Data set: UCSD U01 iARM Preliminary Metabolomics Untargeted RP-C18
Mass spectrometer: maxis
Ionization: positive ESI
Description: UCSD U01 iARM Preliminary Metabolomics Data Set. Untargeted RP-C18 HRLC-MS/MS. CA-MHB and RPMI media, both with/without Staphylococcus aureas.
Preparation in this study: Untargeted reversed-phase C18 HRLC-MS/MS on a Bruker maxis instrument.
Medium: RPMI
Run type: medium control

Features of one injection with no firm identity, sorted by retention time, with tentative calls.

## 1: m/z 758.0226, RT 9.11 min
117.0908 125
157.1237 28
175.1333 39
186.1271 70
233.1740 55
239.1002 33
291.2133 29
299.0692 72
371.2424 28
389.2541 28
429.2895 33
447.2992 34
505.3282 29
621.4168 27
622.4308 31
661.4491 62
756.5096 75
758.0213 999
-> No confident match or formula.

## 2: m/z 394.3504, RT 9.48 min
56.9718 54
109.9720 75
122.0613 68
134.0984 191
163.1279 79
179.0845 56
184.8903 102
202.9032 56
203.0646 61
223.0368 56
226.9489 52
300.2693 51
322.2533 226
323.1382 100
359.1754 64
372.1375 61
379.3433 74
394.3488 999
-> Best ion formula, uncertain: C28H44N+. This scan alone may not settle the call.

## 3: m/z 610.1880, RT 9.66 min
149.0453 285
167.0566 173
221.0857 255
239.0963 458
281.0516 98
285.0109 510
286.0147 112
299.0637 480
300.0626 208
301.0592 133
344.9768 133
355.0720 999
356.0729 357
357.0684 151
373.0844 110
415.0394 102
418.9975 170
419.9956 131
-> Likely siloxane background ion. (p = 0.95)

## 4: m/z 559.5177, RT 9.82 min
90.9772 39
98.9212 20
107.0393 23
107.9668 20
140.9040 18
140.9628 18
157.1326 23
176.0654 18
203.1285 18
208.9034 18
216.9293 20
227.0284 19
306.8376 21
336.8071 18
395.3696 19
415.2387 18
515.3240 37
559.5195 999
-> Composition C34H68N2NaO2+; not identified further. This ion alone may not settle the call.

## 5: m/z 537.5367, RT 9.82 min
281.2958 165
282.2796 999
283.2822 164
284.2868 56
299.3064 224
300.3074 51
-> Candidate ion formulas, none certain: C34H69N2O2+ 0.39.

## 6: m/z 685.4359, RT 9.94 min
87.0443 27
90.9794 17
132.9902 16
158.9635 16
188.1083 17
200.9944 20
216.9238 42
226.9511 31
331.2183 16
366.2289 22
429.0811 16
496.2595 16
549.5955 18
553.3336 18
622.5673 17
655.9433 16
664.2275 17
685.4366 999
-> Composition C42H63NaO4P+; not identified further. This ion alone may not settle the call.
